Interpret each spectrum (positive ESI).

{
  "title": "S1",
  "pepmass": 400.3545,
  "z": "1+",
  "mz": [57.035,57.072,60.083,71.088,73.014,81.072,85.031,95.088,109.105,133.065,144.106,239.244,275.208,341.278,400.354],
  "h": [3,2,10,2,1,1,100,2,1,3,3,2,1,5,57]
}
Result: Composition C25H47NNaO+; not identified further. This ion alone may not settle the call. Much of the strong signal is not assigned to this ion. RT 7.2 min.

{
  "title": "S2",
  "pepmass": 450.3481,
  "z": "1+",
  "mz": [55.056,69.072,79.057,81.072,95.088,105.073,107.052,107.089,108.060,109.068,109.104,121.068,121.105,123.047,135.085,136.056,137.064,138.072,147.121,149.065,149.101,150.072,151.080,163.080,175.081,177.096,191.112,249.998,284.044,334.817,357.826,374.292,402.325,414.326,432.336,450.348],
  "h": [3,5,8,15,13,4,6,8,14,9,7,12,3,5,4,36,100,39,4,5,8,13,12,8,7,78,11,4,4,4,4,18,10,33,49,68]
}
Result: Neutral losses: H2O to 432.336, 2 H2O to 414.326. RT 7.6 min.

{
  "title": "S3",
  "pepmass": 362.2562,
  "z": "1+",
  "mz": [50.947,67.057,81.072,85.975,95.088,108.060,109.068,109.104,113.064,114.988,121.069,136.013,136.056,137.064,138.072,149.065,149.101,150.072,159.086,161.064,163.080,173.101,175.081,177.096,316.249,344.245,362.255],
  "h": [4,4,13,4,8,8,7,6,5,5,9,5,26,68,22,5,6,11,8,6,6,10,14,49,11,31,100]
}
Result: Neutral losses: H2O to 344.245, CH2O2 to 316.249. RT 7.5 min.

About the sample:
Species: Mus musculus
Mass spectrometer: Q Exactive
Data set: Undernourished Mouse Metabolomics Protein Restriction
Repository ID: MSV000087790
